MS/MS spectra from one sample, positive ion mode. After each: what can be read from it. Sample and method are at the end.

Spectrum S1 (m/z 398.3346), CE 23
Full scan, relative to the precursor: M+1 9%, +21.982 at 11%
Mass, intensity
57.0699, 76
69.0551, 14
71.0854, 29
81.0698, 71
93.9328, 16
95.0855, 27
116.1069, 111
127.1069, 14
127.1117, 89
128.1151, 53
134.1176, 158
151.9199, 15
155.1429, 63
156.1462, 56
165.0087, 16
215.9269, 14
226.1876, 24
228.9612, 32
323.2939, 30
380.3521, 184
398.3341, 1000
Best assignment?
Composition C24H45O4+; not identified further. What was isolated is the M+1 isotope of that ion. tR 14.4 min.

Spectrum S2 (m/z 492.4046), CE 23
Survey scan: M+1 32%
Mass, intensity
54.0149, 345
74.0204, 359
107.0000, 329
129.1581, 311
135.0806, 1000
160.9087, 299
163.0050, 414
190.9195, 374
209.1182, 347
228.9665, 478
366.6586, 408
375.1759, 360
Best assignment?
Ion formula probably C30H54NO4+. A better scan would help confirm this. Some main peaks are unassigned, so the spectrum may be mixed. tR 14.4 min.

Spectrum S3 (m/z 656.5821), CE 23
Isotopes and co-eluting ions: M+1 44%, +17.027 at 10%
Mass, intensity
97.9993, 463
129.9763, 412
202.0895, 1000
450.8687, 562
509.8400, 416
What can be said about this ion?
Ion formula probably C39H78NO6+. Some main peaks are unassigned, so the spectrum may be mixed. tR 14.4 min.

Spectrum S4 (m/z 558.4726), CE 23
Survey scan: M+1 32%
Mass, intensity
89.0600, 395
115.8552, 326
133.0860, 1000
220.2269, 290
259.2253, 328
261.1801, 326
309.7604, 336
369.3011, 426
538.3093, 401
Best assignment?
Ion formula probably C32H64NO6+. tR 14.5 min.

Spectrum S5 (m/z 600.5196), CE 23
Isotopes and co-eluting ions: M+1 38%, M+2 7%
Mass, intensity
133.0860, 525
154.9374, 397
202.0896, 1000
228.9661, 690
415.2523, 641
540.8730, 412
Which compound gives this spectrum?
Ion formula probably C35H70NO6+. A better scan would help confirm this. Some main peaks are unassigned, so the spectrum may be mixed. tR 14.5 min.

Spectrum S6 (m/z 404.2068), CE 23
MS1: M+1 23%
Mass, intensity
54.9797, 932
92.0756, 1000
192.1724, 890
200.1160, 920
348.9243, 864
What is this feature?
Ion formula probably C22H30NO6+. A better scan would help confirm this. Some main peaks are unassigned, so the spectrum may be mixed. tR 14.5 min.

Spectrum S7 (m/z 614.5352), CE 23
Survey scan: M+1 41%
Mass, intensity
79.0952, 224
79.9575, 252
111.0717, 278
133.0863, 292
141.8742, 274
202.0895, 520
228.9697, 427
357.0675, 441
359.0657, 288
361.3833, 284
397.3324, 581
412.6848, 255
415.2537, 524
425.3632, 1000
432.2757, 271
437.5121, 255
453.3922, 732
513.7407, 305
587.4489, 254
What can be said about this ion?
Ion C36H72NO6+, likely [M+NH4]+ of C36H68O6; structure open. Some main peaks are unassigned, so the spectrum may be mixed. tR 14.5 min.

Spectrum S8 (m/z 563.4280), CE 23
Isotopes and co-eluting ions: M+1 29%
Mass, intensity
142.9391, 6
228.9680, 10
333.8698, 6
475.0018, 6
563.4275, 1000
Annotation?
Ion formula probably C32H60NaO6+. A better scan would help confirm this. tR 14.5 min.

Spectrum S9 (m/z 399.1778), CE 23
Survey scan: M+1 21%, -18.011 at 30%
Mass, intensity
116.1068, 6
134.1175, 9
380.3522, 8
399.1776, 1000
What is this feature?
Ion formula probably C21H28NaO6+. Another ion of the same compound would help confirm this. tR 14.5 min.

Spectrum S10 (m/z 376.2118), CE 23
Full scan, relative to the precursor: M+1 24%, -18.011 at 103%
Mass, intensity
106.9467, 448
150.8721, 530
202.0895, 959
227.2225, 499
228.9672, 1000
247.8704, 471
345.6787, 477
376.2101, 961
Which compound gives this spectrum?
Ion formula probably C21H30NO5+. A better scan would help confirm this. Some main peaks are unassigned, so the spectrum may be mixed. tR 14.5 min.

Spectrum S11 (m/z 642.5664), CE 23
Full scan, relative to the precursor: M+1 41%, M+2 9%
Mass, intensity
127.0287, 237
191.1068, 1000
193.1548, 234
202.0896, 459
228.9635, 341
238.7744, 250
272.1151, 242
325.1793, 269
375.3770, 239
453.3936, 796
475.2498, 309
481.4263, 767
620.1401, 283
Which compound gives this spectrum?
Ion formula probably C38H76NO6+. tR 14.5 min.

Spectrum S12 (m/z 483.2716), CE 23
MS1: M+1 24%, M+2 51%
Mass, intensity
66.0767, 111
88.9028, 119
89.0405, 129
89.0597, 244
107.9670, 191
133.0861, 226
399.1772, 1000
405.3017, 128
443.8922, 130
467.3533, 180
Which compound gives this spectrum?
Candidate ion formulas, none certain: C22H44O9P+ 0.43; C23H44ClO8+ 0.08. tR 14.5 min.

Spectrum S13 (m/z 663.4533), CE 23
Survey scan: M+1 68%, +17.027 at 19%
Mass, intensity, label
380.3524, 88, 
381.3547, 71, 
495.2656, 217, C30H40O4P+ (loss of C12H24)
551.3283, 797, C34H48O4P+ (loss of C8H16)
607.3908, 1000, C38H56O4P+ (loss of C4H8)
608.3948, 37, 
663.4528, 382, precursor
Best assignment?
[M+H]+ of C42H63O4P, probably Tris(2,4-di-tert-butylphenyl)phosphate, CC(C)(C)c1ccc(OP(=O)(Oc2ccc(C(C)(C)C)cc2C(C)(C)C)Oc2ccc(C(C)(C)C)cc2C(C)(C)C)c(C(C)(C)C)c1. tR 14.5 min.
Structure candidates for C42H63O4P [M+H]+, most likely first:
- Tris(2,4-di-tert-butylphenyl)phosphate, CC(C)(C)c1ccc(OP(=O)(Oc2ccc(C(C)(C)C)cc2C(C)(C)C)Oc2ccc(C(C)(C)C)cc2C(C)(C)C)c(C(C)(C)C)c1 0.78
- not listed 0.22

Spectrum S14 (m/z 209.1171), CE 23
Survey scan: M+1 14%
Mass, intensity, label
135.0804, 763, C9H11O+ (loss of C3H6O2)
209.1172, 1000, precursor
Identity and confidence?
Ion C12H17O3+, likely [M+H]+ of C12H16O3; structure open. tR 14.5 min.

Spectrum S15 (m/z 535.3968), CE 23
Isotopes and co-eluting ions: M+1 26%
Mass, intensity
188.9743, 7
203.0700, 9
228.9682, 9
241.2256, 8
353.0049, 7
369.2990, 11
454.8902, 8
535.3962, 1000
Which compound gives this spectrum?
Ion formula probably C30H56NaO6+. tR 14.5 min.

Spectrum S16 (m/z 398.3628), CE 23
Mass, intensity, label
57.0699, 230, C4H9+
71.0855, 109, C5H11+
81.0699, 331, C6H9+
95.0854, 93, C7H11+
98.0964, 127, C6H12N+
99.0805, 74, C6H11O+
109.1011, 72, C8H13+
116.1070, 534, C6H14NO+
127.1117, 302, C8H15O+
128.1150, 159, 
134.1174, 700, C6H16NO2+
134.9282, 52, 
155.1434, 297, C10H19O+
156.1461, 200, 
202.0659, 104, 
231.8740, 59, 
318.8826, 57, 
323.2944, 112, C21H39O2+ (loss of C3H9NO)
363.8817, 50, 
380.3524, 595, C24H46NO2+ (loss of H2O)
398.3633, 1000, precursor
Annotation?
A weak lead: FA 18:1 amide of diisopropanolamine, C24H47NO3, [M+H]+. The spectrum may be mixed. tR 14.5 min.

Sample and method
Organism or sample type: Homo sapiens
Mass spectrometer: Thermo Orbitrap Exploris 240
Preparation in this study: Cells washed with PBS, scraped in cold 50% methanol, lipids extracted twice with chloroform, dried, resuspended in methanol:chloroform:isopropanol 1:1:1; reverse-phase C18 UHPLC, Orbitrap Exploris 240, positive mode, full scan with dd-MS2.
Treatment: HCMV infection (TB40/E-GFP)
Time: 72 hours post infection
Material: cultured fibroblast cells
Strain: HFF-hTERT fibroblasts
Run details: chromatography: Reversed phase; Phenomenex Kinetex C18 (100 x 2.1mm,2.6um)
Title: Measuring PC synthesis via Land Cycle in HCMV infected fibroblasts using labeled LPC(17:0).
